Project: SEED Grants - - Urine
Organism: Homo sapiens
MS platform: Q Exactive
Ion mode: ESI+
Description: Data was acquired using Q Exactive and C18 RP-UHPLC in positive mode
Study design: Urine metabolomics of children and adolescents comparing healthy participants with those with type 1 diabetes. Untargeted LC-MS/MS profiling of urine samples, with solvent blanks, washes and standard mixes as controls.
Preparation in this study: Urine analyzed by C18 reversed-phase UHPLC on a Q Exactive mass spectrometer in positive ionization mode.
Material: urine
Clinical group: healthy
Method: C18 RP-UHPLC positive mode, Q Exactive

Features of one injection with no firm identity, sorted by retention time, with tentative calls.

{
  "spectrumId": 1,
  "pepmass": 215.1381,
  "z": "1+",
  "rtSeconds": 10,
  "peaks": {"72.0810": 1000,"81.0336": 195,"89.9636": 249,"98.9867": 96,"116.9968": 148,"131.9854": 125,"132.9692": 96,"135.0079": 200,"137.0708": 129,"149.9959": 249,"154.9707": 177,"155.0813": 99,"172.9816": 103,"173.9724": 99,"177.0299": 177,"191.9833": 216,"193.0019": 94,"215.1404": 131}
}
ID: Ion formula probably C10H19N2O3+. This scan alone may not settle the call. Some main peaks are unassigned, so the spectrum may be mixed.

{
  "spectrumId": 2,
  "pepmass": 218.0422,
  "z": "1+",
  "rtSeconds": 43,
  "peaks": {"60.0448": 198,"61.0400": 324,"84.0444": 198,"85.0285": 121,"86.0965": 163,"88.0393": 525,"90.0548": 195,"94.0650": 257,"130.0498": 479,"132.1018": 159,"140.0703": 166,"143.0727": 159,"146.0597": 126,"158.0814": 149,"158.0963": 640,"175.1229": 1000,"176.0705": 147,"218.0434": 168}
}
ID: Composition C9H9NNaO4+; not identified further. Another ion of the same compound would help confirm this. Some main peaks are unassigned, so the spectrum may be mixed.

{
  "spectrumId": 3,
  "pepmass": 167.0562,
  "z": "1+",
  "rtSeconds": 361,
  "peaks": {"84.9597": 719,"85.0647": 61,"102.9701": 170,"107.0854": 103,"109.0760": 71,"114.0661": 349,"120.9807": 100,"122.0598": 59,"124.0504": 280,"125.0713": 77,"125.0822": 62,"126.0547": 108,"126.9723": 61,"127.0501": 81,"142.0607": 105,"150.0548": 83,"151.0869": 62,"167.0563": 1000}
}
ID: Likely formula C6H6N4O2 ([M+H]+, ion C6H7N4O2+). Some main peaks are unassigned, so the spectrum may be mixed.

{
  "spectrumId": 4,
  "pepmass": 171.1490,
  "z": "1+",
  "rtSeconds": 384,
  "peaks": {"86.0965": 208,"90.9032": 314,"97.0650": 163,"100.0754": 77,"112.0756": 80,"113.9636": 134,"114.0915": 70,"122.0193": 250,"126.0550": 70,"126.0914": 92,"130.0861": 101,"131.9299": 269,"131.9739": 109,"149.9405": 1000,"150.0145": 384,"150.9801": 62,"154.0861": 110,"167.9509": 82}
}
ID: Composition C9H19N2O+; not identified further. This scan alone may not settle the call. Some main peaks are unassigned, so the spectrum may be mixed.
